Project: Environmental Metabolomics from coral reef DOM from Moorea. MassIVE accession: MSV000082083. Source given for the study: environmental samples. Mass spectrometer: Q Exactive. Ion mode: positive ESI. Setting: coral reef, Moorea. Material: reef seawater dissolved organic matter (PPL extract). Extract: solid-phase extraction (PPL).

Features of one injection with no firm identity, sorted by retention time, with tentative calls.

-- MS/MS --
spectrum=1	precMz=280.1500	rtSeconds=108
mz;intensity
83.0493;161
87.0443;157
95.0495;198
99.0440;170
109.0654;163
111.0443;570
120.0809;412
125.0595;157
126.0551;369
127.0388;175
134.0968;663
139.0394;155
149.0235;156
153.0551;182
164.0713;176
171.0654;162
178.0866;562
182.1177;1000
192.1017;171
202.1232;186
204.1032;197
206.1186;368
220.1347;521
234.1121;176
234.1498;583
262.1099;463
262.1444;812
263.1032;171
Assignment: By mass alone: 134.0968 C9H12N+, 127.0388 C6H7O3+, 95.0495 C6H7O+.

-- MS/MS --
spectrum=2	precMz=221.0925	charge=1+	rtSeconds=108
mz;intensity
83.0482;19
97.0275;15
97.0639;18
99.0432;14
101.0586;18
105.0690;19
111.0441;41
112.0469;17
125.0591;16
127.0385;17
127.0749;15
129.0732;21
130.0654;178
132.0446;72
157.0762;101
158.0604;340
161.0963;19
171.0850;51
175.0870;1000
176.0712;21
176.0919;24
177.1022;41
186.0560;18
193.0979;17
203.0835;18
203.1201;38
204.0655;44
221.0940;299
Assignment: Precursor loses CH2O2 to 175.0870, CH2O2 + H2O to 157.0762. Tentatively Oxindolylalanine, NC(CC1C(=O)Nc2ccccc21)C(=O)O (C11H12N2O3, [M+H]+).
Ranked candidates for C11H12N2O3 [M+H]+: Oxindolylalanine, NC(CC1C(=O)Nc2ccccc21)C(=O)O, p=0.63; O=C(O)C1CC2c3ccccc3NOC2N1, p=0.04; 2-(3-amino-2-oxo-3,4-dihydro-1H-quinolin-4-yl)acetic acid, NC1C(=O)Nc2ccccc2C1CC(=O)O, p=0.04; O=C(O)C1CC2(O)c3ccccc3NC2N1, p=0.03; none of these, p=0.26

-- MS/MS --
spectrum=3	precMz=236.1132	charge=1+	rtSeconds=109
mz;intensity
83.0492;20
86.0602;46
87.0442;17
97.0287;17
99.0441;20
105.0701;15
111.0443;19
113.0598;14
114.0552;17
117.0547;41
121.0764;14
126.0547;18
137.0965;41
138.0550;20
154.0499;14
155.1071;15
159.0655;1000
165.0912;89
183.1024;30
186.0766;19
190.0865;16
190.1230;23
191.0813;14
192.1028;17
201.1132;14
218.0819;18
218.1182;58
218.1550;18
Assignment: Likely triacetin, CC(=O)OCC(COC(C)=O)OC(C)=O (C9H14O6, [M+NH4]+).
Ranked candidates for C9H14O6 [M+NH4]+: triacetin, CC(=O)OCC(COC(C)=O)OC(C)=O, p=0.79; 1,1-diacetyloxypropan-2-yl acetate, CC(=O)OC(C)C(OC(C)=O)OC(C)=O, p=0.04; none of these, p=0.17

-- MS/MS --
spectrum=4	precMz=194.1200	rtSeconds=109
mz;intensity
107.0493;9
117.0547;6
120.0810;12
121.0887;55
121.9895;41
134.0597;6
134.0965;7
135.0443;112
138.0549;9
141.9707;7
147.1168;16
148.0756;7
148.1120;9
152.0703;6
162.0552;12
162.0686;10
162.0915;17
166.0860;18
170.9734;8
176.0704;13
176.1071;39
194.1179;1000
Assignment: Peaks explained: 176.1071 C11H14NO+, 166.0860 C9H12NO2+, 162.0915 C10H12NO+, 135.0443 C8H7O2+. Ion C11H16NO2+, likely [M+H]+ of C11H15NO2; structure open.

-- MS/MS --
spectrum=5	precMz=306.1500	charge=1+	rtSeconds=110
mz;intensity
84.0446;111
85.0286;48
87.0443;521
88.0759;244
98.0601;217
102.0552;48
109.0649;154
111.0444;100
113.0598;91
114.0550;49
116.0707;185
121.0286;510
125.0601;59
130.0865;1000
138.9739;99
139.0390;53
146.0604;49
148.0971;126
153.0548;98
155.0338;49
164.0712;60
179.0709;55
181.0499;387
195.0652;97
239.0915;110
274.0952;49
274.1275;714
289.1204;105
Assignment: By mass alone: 130.0865 C6H12NO2+, 88.0759 C4H10NO+, 87.0443 C4H7O2+.

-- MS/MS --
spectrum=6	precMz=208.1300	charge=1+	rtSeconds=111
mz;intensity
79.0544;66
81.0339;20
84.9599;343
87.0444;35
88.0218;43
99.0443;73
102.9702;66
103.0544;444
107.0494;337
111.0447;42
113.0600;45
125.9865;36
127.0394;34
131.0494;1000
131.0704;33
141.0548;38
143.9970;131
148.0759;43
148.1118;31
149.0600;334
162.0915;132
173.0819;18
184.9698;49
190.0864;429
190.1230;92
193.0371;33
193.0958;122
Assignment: By mass alone: 99.0443 C5H7O2+.

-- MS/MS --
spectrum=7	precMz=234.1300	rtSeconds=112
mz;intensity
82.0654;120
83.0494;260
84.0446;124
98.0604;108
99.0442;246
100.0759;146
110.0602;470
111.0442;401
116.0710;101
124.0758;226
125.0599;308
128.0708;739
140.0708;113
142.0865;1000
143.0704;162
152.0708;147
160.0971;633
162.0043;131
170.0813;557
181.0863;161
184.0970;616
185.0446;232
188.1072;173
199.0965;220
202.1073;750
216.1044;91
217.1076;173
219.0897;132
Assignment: By mass alone: 82.0654 C5H8N+.

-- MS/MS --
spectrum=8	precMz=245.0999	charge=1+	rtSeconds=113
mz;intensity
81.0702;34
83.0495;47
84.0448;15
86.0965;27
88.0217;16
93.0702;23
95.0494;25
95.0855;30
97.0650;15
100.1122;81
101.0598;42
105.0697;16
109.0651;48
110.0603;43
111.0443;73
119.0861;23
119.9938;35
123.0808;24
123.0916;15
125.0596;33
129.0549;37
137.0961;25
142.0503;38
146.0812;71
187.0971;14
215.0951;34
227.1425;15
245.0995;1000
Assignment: By mass alone: 110.0603 C6H8NO+, 109.0651 C7H9O+, 83.0495 C5H7O+.

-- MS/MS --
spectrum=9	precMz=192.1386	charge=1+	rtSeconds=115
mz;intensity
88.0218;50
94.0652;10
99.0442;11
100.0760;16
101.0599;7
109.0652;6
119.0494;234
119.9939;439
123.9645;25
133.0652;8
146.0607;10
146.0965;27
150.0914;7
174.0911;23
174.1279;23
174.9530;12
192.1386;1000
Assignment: Best ion formula, uncertain: C12H18NO+. A better scan would help confirm this.

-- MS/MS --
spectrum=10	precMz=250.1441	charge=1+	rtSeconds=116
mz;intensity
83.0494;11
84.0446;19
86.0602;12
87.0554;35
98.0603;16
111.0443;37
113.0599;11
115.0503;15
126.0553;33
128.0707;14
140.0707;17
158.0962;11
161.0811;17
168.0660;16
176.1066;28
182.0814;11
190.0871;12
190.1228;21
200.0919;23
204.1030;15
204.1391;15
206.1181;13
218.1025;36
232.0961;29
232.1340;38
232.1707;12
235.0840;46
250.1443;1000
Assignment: Precursor loses H2O to 232.1340, CH2O2 to 204.1391, C2H6O to 204.1030, C2H4O2 to 190.1228. Fragments: 232.1340 C14H18NO2+, 111.0443 C6H7O2+. Composition C14H20NO3+; not identified further.

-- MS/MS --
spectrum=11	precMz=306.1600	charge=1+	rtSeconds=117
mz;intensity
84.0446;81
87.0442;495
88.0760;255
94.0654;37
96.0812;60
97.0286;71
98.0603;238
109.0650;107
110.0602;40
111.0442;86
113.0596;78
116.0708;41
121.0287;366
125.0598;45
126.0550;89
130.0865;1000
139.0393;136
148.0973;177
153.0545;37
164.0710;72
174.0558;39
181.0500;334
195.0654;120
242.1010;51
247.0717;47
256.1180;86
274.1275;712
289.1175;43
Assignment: By mass alone: 130.0865 C6H12NO2+, 88.0760 C4H10NO+, 87.0442 C4H7O2+.

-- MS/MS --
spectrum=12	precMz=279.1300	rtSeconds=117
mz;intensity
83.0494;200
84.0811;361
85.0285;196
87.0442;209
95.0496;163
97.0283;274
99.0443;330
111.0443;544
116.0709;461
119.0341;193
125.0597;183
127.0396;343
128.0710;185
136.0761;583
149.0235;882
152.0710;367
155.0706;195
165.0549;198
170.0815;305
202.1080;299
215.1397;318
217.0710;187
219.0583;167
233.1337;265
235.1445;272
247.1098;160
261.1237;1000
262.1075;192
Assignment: By mass alone: 136.0761 C8H10NO+, 116.0709 C5H10NO2+, 111.0443 C6H7O2+.

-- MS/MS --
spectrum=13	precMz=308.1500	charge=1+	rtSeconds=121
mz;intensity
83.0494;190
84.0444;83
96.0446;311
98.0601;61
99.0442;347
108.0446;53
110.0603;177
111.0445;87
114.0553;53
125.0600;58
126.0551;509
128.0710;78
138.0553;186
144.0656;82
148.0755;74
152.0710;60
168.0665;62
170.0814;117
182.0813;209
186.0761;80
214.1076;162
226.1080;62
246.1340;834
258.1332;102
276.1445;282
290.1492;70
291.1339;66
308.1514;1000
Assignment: Ranked ion formulas (unconfirmed): C16H22NO5+ 0.71. Under C16H22NO5+: fragments: 126.0551 C6H8NO2+, 99.0442 C5H7O2+, 96.0446 C5H6NO+.

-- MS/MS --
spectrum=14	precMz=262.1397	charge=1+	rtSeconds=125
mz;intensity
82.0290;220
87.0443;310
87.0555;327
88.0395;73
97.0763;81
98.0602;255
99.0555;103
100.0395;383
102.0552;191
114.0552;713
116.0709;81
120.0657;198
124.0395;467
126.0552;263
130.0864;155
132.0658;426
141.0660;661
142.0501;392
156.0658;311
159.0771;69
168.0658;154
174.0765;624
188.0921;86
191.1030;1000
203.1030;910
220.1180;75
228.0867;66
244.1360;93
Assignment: By mass alone: 174.0765 C7H12NO4+, 141.0660 C6H9N2O2+, 114.0552 C5H8NO2+. Ranked ion formulas (unconfirmed): C10H20N3O5+ 0.34.

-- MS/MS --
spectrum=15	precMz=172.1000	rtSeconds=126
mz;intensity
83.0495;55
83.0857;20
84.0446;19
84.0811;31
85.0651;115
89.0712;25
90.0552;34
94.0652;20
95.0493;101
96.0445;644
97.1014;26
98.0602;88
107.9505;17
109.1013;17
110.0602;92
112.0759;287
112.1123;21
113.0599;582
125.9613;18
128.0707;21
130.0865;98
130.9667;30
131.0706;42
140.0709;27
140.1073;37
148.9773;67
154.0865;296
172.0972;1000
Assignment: Fragments: 154.0865 C8H12NO2+, 113.0599 C6H9O2+, 112.0759 C6H10NO+, 96.0445 C5H6NO+. Ion C8H14NO3+, likely [M+H]+ of C8H13NO3; structure open.
